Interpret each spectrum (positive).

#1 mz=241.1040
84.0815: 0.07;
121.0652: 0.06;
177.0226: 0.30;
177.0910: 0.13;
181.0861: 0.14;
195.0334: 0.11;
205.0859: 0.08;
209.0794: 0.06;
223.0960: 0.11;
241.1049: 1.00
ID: Unassigned. tR 208 s.

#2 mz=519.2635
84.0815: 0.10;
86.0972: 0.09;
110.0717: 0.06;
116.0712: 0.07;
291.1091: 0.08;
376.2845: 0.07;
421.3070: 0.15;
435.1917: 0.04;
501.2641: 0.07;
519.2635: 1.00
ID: By mass alone: 116.0712 C5H10NO2+, 86.0972 C5H12N+, 84.0815 C5H10N+. tR 222 s.

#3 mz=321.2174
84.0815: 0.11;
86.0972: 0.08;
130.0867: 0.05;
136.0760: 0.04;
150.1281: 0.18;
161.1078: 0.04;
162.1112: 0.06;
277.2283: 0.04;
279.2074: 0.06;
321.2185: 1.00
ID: C18H29N2O3+; most likely C18H28N2O3 as [M+H]+. No structure assigned. (p = 0.79). tR 226 s.
Peaks: m/z 84.0815 C5H10N+; m/z 86.0972 C5H12N+; m/z 130.0867 C6H12NO2+; m/z 136.0760 C8H10NO+; m/z 150.1281 C10H16N+; m/z 161.1078 C10H13N2+; m/z 277.2283 C17H29N2O+ (CO2 lost); m/z 279.2074 C16H27N2O2+ (C2H2O lost); m/z 321.2185 precursor

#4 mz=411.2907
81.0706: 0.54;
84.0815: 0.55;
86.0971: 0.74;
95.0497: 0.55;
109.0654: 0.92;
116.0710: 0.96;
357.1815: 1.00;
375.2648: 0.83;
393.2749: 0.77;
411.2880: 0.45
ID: By mass alone: 116.0710 C5H10NO2+, 109.0654 C7H9O+, 95.0497 C6H7O+, 86.0971 C5H12N+, 84.0815 C5H10N+, 81.0706 C6H9+. tR 228 s.

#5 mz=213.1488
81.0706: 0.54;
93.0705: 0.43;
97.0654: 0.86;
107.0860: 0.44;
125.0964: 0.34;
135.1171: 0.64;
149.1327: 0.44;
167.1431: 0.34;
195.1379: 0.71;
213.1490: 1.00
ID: Precursor loses H2O to 195.1379, CH2O2 to 167.1431, CH2O2 + H2O to 149.1327. By mass alone: 149.1327 C11H17+, 135.1171 C10H15+, 125.0964 C8H13O+, 107.0860 C8H11+, 97.0654 C6H9O+, 93.0705 C7H9+, 81.0706 C6H9+. tR 229 s.

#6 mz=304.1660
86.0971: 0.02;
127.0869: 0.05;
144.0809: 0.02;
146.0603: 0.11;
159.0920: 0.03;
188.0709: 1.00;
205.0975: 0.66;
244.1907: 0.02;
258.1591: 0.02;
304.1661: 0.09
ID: [M+H]+ of C16H21N3O3; probably Val-trp, CC(C)C(N)C(=O)NC(Cc1c[nH]c2ccccc12)C(=O)O or a near isomer. Likely class: Carboxylic acids and derivatives. (p = 0.90). tR 239 s.
Peaks: m/z 127.0869 C6H11N2O+; m/z 146.0603 C9H8NO+; m/z 188.0709 C11H10NO2+; m/z 205.0975 C11H13N2O2+ (C5H9NO lost); m/z 304.1661 precursor
Structure candidates for C16H21N3O3 [M+H]+, most likely first: 41% Val-trp, CC(C)C(N)C(=O)NC(Cc1c[nH]c2ccccc12)C(=O)O; 5% 2-(2-aminopentanoylamino)-3-(1H-indol-3-yl)propanoic acid, CCCC(N)C(=O)NC(Cc1c[nH]c2ccccc12)C(=O)O; 3% NCCCCC(=O)NC(Cc1c[nH]c2ccccc12)C(=O)O (in silico); 51% something else

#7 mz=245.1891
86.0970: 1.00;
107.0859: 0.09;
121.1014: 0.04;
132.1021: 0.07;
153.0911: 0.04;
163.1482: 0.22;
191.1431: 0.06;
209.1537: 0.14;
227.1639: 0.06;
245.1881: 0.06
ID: By mass alone: 163.1482 C12H19+, 107.0859 C8H11+. tR 254 s.

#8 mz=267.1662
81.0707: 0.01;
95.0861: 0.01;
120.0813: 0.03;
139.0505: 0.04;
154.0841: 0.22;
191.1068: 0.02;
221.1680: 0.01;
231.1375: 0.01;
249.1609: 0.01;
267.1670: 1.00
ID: [M+Na]+ of C12H24N2O3; a weak lead is Leucylleucine, CC(C)CC(N)C(=O)NC(CC(C)C)C(=O)O or something close to it. (p = 0.60). tR 256 s.
Peaks: m/z 81.0707 C6H9+; m/z 95.0861 C7H11+; m/z 120.0813 C8H10N+; m/z 154.0841 C6H13NNaO2+; m/z 267.1670 precursor
Structure candidates for C12H24N2O3 [M+Na]+, most likely first: 25% Leucylleucine, CC(C)CC(N)C(=O)NC(CC(C)C)C(=O)O; 13% H-Ile-Leu-OH, CCC(C)C(N)C(=O)NC(CC(C)C)C(=O)O; 7% Isoleucylisoleucine, CCC(C)C(N)C(=O)NC(C(=O)O)C(C)CC; 3% H-Leu-Ile-OH, CCC(C)C(NC(=O)C(N)CC(C)C)C(=O)O; 52% something else

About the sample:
Organism or sample type: Mus musculus
Acquired on: Q Exactive
Preparation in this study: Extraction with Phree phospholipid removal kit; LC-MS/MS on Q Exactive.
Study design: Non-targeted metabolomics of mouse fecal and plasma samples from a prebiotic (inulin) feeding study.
Sample metadata: treatment: inulin prebiotic; material: feces; extract: Phree phospholipid removal kit
Study: Plasma and Fecal Samples
Repository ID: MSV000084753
